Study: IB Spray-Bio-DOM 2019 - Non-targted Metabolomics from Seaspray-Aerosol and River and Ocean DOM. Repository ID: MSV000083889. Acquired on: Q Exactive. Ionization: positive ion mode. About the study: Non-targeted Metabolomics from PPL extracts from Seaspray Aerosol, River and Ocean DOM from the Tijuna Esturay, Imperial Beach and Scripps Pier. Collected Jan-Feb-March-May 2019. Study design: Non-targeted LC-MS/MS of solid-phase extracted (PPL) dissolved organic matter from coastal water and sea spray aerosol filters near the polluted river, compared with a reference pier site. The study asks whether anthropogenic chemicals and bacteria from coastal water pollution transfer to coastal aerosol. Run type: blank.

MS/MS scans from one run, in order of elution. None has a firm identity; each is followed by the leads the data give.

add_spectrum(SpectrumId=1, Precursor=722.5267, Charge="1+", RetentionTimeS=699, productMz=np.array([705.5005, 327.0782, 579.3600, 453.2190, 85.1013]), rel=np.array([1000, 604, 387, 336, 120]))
Best ion formula, uncertain: C45H73NO4P+. Estimated probability 0.51.
Peak formulas, by exact mass: 705.5005 C45H70O4P+ (NH3 lost) | 579.3600 C36H52O4P+ | 453.2190 C27H34O4P+ | 327.0782 C18H16O4P+ | 85.1013 C6H13+
Ranked candidates for C45H69O4P [M+NH4]+: tris(4-nonylphenyl) phosphate, CCCCCCCCCc1ccc(OP(=O)(Oc2ccc(CCCCCCCCC)cc2)Oc2ccc(CCCCCCCCC)cc2)cc1 0.20 | tris(2-nonylphenyl) phosphate, CCCCCCCCCc1ccccc1OP(=O)(Oc1ccccc1CCCCCCCCC)Oc1ccccc1CCCCCCCCC 0.05 | (3-nonylphenyl) bis(4-nonylphenyl) phosphate, CCCCCCCCCc1ccc(OP(=O)(Oc2ccc(CCCCCCCCC)cc2)Oc2cccc(CCCCCCCCC)c2)cc1 0.03 | CC(C)CCCCCCc1ccc(OP(=O)(Oc2ccc(CCCCCCC(C)C)cc2)Oc2ccc(CCCCCCC(C)C)cc2)cc1 (in silico) 0.03 | none of these 0.69

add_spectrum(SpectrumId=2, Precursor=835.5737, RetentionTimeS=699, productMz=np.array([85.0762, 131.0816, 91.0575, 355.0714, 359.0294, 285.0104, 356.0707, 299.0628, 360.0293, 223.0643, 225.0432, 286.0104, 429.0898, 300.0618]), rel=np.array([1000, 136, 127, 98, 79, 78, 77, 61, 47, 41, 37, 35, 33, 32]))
Not annotated.

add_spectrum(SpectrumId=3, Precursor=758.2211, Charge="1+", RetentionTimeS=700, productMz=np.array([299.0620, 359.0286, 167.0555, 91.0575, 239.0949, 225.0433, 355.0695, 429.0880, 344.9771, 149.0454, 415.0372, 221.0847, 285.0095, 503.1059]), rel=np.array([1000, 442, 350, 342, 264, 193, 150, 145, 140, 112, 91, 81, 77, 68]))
Reads as siloxane background ion. Estimated probability 0.95.

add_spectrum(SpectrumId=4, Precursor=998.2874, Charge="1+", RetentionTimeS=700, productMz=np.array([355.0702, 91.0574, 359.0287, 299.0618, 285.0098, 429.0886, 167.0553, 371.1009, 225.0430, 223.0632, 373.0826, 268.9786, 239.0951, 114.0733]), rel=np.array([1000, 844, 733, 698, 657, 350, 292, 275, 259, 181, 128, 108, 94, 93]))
Reads as siloxane background ion. Estimated probability 0.95.

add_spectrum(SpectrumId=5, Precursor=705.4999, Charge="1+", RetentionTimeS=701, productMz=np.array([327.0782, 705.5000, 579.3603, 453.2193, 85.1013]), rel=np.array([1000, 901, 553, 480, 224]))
Formula candidates: C45H70O4P+ (score 0.18, explains 100%).

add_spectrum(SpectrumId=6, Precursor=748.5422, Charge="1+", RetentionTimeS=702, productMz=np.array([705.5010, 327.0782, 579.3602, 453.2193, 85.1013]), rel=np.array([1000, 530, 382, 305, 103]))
Formula candidates: C47H75NO4P+ (score 0.11, explains 97%).

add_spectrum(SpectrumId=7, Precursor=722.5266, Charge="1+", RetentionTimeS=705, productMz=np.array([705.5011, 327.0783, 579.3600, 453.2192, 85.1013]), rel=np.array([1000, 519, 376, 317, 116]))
Best ion formula, uncertain: C45H73NO4P+. Estimated probability 0.51.
Peak formulas, by exact mass: 705.5011 C45H70O4P+ (NH3 lost) | 579.3600 C36H52O4P+ | 453.2192 C27H34O4P+ | 327.0783 C18H16O4P+ | 85.1013 C6H13+
Ranked candidates for C45H69O4P [M+NH4]+: tris(4-nonylphenyl) phosphate, CCCCCCCCCc1ccc(OP(=O)(Oc2ccc(CCCCCCCCC)cc2)Oc2ccc(CCCCCCCCC)cc2)cc1 0.20 | tris(2-nonylphenyl) phosphate, CCCCCCCCCc1ccccc1OP(=O)(Oc1ccccc1CCCCCCCCC)Oc1ccccc1CCCCCCCCC 0.05 | (3-nonylphenyl) bis(4-nonylphenyl) phosphate, CCCCCCCCCc1ccc(OP(=O)(Oc2ccc(CCCCCCCCC)cc2)Oc2cccc(CCCCCCCCC)c2)cc1 0.03 | CC(C)CCCCCCc1ccc(OP(=O)(Oc2ccc(CCCCCCC(C)C)cc2)Oc2ccc(CCCCCCC(C)C)cc2)cc1 (in silico) 0.03 | none of these 0.69

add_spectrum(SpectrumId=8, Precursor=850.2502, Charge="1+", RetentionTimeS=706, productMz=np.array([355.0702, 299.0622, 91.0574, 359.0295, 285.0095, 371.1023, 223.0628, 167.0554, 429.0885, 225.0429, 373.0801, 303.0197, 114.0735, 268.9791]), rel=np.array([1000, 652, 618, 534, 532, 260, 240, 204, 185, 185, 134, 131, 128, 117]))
Reads as siloxane background ion. Estimated probability 0.95.

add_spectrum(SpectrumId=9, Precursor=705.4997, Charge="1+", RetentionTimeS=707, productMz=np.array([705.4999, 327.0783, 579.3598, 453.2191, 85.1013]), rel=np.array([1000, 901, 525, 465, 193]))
Best ion formula, uncertain: C45H70O4P+. Estimated probability 0.67.
Peak formulas, by exact mass: 705.4999 C45H70O4P+ (precursor) | 579.3598 C36H52O4P+ | 453.2191 C27H34O4P+ | 327.0783 C18H16O4P+ | 85.1013 C6H13+
Ranked candidates for C45H69O4P [M+H]+: tris(2-nonylphenyl) phosphate, CCCCCCCCCc1ccccc1OP(=O)(Oc1ccccc1CCCCCCCCC)Oc1ccccc1CCCCCCCCC 0.09 | tris[2-(7-methyloctyl)phenyl] phosphate, CC(C)CCCCCCc1ccccc1OP(=O)(Oc1ccccc1CCCCCCC(C)C)Oc1ccccc1CCCCCCC(C)C 0.07 | tris(4-nonylphenyl) phosphate, CCCCCCCCCc1ccc(OP(=O)(Oc2ccc(CCCCCCCCC)cc2)Oc2ccc(CCCCCCCCC)cc2)cc1 0.07 | CCCCCCC(C)(C)c1ccc(OP(=O)(Oc2ccc(C(C)(C)CCCCCC)cc2)Oc2ccc(C(C)(C)CCCCCC)cc2)cc1 (in silico) 0.04 | none of these 0.73

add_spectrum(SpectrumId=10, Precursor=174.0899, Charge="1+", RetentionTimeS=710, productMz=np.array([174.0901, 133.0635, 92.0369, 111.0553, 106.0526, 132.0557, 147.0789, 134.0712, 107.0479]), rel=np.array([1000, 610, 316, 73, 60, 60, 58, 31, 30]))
Not annotated.

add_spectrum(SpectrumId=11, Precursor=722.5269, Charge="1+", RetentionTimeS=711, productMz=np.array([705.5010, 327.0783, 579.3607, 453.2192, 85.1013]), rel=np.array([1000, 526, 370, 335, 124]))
Best ion formula, uncertain: C45H73NO4P+. Estimated probability 0.51.
Peak formulas, by exact mass: 705.5010 C45H70O4P+ (NH3 lost) | 579.3607 C36H52O4P+ | 453.2192 C27H34O4P+ | 327.0783 C18H16O4P+ | 85.1013 C6H13+
Ranked candidates for C45H69O4P [M+NH4]+: tris(4-nonylphenyl) phosphate, CCCCCCCCCc1ccc(OP(=O)(Oc2ccc(CCCCCCCCC)cc2)Oc2ccc(CCCCCCCCC)cc2)cc1 0.20 | tris(2-nonylphenyl) phosphate, CCCCCCCCCc1ccccc1OP(=O)(Oc1ccccc1CCCCCCCCC)Oc1ccccc1CCCCCCCCC 0.05 | (3-nonylphenyl) bis(4-nonylphenyl) phosphate, CCCCCCCCCc1ccc(OP(=O)(Oc2ccc(CCCCCCCCC)cc2)Oc2cccc(CCCCCCCCC)c2)cc1 0.03 | CC(C)CCCCCCc1ccc(OP(=O)(Oc2ccc(CCCCCCC(C)C)cc2)Oc2ccc(CCCCCCC(C)C)cc2)cc1 (in silico) 0.03 | none of these 0.69

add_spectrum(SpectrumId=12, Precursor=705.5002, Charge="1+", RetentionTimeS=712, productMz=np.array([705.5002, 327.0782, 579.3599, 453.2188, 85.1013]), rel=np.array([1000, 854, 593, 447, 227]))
Best ion formula, uncertain: C45H70O4P+. Estimated probability 0.67.
Peak formulas, by exact mass: 705.5002 C45H70O4P+ (precursor) | 579.3599 C36H52O4P+ | 453.2188 C27H34O4P+ | 327.0782 C18H16O4P+ | 85.1013 C6H13+
Ranked candidates for C45H69O4P [M+H]+: tris(2-nonylphenyl) phosphate, CCCCCCCCCc1ccccc1OP(=O)(Oc1ccccc1CCCCCCCCC)Oc1ccccc1CCCCCCCCC 0.09 | tris[2-(7-methyloctyl)phenyl] phosphate, CC(C)CCCCCCc1ccccc1OP(=O)(Oc1ccccc1CCCCCCC(C)C)Oc1ccccc1CCCCCCC(C)C 0.07 | tris(4-nonylphenyl) phosphate, CCCCCCCCCc1ccc(OP(=O)(Oc2ccc(CCCCCCCCC)cc2)Oc2ccc(CCCCCCCCC)cc2)cc1 0.07 | CCCCCCC(C)(C)c1ccc(OP(=O)(Oc2ccc(C(C)(C)CCCCCC)cc2)Oc2ccc(C(C)(C)CCCCCC)cc2)cc1 (in silico) 0.04 | none of these 0.73

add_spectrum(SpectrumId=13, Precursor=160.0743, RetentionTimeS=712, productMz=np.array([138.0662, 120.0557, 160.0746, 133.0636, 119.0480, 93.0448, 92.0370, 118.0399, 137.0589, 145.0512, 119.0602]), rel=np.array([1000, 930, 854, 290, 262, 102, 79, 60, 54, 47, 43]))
Losses from the precursor: HCN to 133.0636.

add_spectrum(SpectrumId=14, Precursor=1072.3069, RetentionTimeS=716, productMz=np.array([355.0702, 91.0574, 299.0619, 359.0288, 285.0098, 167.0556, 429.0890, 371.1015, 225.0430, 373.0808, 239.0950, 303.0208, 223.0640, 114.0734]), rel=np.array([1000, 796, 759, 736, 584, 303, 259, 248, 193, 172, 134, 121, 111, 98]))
Reads as siloxane background ion. Estimated probability 0.95.

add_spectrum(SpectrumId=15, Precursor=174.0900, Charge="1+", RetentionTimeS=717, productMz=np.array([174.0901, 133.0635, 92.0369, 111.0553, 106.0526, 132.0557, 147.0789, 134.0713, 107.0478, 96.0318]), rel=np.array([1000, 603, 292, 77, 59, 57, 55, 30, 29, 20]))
No annotation.
